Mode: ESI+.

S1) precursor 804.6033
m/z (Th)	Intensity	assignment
133.086	1000	C6H13O3+
177.112	257	C8H17O4+
117.091	172	C6H13O2+
692.493	83
131.070	80	C6H11O3+
97.101	58	C7H13+
111.117	46	C8H15+
175.096	32
537.371	26
184.170	23
99.117	23
221.137	23
135.101	18
692.587	16
125.133	16
691.556	15
184.074	14
113.132	13
127.148	13
141.163	13
113.060	12
285.283	11
103.039	11
161.118	11
Annotation: Tentatively CCCCCCCCCCCCCCOCCOCCOCCOCCOCCOCCOCCOCCOCCOCCOCCOCCOCCO or a related isomer (C40H82O14, [M+NH4]+). Likely class: Organooxygen compounds. Retention time: 22.1 min.
Ranked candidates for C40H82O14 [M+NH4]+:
  CCCCCCCCCCCCCCOCCOCCOCCOCCOCCOCCOCCOCCOCCOCCOCCOCCOCCO: 0.50
  other: 0.50

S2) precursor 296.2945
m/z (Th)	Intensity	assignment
296.294	1000	C19H38NO+ (precursor)
97.101	195	C7H13+ loss of C12H25NO
111.117	137	C8H15+ loss of C11H23NO
142.122	58	C8H16NO+ loss of C11H22
184.169	55	C11H22NO+ loss of C8H16
170.154	51	C10H20NO+ loss of C9H18
198.185	50	C12H24NO+ loss of C7H14
212.200	50	C13H26NO+ loss of C6H12
125.132	48	C9H17+ loss of C10H21NO
156.138	45	C9H18NO+ loss of C10H20
128.107	43	C7H14NO+ loss of C12H24
226.216	38	C14H28NO+ loss of C5H10
240.232	38	C15H30NO+ loss of C4H8
114.091	30	C6H12NO+ loss of C13H26
278.247	28
95.086	23	C7H11+
109.101	18	C8H13+ loss of C11H25NO
100.076	15	C5H10NO+ loss of C14H28
254.248	15	C16H32NO+ loss of C3H6
278.283	13	C19H36N+ loss of H2O
247.240	10	C18H31+ loss of CH7NO
123.117	10	C9H15+ loss of C10H23NO
261.221	9
213.159	9
139.148	9	C10H19+ loss of C9H19NO
279.231	8
267.268	8	C18H35O+ loss of CH3N
243.210	8
Annotation: Ion C19H38NO+, likely [M+H]+ of C19H37NO; structure open. Retention time: 22.0 min.

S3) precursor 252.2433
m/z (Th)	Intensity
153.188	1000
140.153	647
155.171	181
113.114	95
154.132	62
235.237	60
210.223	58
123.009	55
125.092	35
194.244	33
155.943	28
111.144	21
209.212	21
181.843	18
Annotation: Ion formula C15H30N3+; adduct and structure open. A better scan would help confirm this. Some main peaks are unassigned, so the spectrum may be mixed. Retention time: 22.0 min.

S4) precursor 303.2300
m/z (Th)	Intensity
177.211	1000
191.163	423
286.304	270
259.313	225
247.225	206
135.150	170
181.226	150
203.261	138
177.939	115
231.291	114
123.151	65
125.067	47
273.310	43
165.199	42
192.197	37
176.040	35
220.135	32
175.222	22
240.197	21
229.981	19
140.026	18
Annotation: Ion formula probably C20H31O2+. A better scan would help confirm this. Some main peaks are unassigned, so the spectrum may be mixed. Retention time: 21.9 min.

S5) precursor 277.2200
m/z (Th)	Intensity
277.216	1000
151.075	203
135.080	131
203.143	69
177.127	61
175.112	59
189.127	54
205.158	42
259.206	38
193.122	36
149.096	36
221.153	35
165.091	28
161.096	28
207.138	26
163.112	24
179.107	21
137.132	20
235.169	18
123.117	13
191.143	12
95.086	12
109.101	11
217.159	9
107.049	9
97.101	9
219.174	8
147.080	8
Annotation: No formula scored well. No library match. Retention time: 21.9 min.

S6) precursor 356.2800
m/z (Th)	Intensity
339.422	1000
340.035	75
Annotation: Ion formula probably C20H38NO4+. A better scan would help confirm this. Some main peaks are unassigned, so the spectrum may be mixed. Retention time: 21.9 min.

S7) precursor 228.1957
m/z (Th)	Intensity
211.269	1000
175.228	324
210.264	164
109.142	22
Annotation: Ion formula C13H26NO2+; adduct and structure open. Some main peaks are unassigned, so the spectrum may be mixed. Retention time: 21.7 min.

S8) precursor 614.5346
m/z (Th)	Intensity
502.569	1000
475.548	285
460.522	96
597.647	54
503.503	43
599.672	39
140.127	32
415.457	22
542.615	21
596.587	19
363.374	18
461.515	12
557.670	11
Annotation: Likely inorganic or metal-containing ion. A better scan would help confirm this. Retention time: 22.1 min.

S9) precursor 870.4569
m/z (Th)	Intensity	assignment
135.080	1000	C9H11O+
325.180	610	C21H25O3+
285.148	488	C18H21O3+
569.289	239	C36H41O6+
609.320	205	C39H45O6+
173.096	201	C12H13O+
133.065	151	C9H9O+
191.106	85	C12H15O2+
107.049	69	C7H7O+
457.237	52	C30H33O4+
307.263	48	C20H35O2+
853.430	44	C54H61O9+ loss of NH3
419.221	35
741.377	23
475.248	19
105.070	17
327.196	16
147.080	12
267.138	11
175.112	11
553.257	10
Annotation: Ion C54H64NO9+, likely [M+NH4]+ of C54H60O9; structure open. Retention time: 21.9 min.
Ranked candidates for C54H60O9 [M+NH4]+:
  CC1(C)c2ccc(cc2)OCC(O)COc2ccc(cc2)C(C)(C)c2ccc(cc2)OCC(O)COc2ccc(cc2)C(C)(C)c2ccc(cc2)OCC(O)COc2ccc1cc2: 0.16
  CC(C)(c1ccc(O)cc1)c1ccc(OCC(O)COc2ccc(C(C)(C)c3ccc(OCC(O)COc4ccc(C(C)(C)c5ccc(OCC6CO6)cc5)cc4)cc3)cc2)cc1 (in silico): 0.06
  C=C(C)c1ccccc1OCC(O)COc1ccc(C(C)(C)c2ccc(OCC(O)COc3ccc(C(C)(C)c4ccc(OCC(O)COc5ccccc5)cc4)cc3)cc2)cc1 (in silico): 0.03
  other: 0.75

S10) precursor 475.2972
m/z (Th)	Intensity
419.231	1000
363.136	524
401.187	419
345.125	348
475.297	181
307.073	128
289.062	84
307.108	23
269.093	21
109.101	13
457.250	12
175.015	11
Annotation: Ion formula probably C28H44O4P+. A better scan would help confirm this. Some main peaks are unassigned, so the spectrum may be mixed. Retention time: 21.8 min.

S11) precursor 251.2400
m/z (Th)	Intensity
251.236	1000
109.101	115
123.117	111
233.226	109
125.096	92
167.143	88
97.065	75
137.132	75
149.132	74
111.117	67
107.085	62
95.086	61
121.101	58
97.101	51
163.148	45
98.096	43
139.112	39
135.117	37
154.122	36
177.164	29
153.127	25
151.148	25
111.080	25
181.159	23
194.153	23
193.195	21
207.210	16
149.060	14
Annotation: No formula scored well. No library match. Retention time: 22.2 min.

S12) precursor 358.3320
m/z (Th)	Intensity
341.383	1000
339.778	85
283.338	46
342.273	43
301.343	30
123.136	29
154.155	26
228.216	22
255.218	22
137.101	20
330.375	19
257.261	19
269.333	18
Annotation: Ion formula probably C21H44NO3+. A better scan would help confirm this. Some main peaks are unassigned, so the spectrum may be mixed. Retention time: 21.7 min.

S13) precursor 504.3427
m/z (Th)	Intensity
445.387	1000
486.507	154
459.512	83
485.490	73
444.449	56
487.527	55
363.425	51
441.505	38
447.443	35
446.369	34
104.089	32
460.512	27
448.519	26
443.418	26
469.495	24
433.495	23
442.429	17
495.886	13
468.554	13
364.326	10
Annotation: Ion formula C24H52NNaO6P+; adduct and structure open. A better scan would help confirm this. Some main peaks are unassigned, so the spectrum may be mixed. Retention time: 22.3 min.

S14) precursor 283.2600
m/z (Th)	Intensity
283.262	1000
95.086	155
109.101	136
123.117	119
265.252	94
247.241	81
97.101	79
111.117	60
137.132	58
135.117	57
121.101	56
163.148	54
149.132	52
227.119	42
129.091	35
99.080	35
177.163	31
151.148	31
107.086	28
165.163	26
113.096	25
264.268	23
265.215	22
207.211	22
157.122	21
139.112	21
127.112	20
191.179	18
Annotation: No formula scored well. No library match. Retention time: 21.7 min.

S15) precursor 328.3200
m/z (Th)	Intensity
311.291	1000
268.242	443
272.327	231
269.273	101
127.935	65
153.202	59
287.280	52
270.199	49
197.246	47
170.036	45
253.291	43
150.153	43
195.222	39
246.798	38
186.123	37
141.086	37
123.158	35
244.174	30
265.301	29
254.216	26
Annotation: Ion formula probably C20H42NO2+. A better scan would help confirm this. Retention time: 21.9 min.

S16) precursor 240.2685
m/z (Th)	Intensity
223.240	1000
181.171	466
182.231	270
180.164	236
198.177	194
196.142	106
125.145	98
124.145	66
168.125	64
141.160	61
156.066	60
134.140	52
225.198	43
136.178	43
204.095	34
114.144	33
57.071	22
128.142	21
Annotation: Ion formula probably C16H34N+. Some main peaks are unassigned, so the spectrum may be mixed. Retention time: 22.1 min.

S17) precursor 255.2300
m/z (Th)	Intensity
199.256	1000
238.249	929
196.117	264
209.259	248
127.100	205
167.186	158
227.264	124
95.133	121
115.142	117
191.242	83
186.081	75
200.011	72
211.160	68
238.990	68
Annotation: Ion formula probably C16H31O2+. A better scan would help confirm this. Some main peaks are unassigned, so the spectrum may be mixed. Retention time: 22.2 min.

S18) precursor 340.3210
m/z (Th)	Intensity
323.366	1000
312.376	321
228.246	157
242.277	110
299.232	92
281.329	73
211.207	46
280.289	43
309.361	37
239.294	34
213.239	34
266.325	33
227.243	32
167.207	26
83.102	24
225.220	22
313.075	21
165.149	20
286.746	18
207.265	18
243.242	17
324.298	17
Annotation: Ion formula probably C21H42NO2+. Retention time: 22.2 min.

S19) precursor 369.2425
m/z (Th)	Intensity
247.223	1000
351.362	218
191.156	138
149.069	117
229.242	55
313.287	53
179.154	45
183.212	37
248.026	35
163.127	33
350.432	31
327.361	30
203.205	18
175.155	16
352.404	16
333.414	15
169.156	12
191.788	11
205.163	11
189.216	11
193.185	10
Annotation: Ion formula C24H33O3+; adduct and structure open. A better scan would help confirm this. Some main peaks are unassigned, so the spectrum may be mixed. Retention time: 22.0 min.

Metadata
Organism or sample type: Homo sapiens
MS platform: LTQ Orbitrap Velos
Material: primary human airway epithelial cells
Treatment: icMERS-CoV infection
Method: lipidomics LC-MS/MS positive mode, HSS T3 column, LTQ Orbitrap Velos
Time: 24 h
Project: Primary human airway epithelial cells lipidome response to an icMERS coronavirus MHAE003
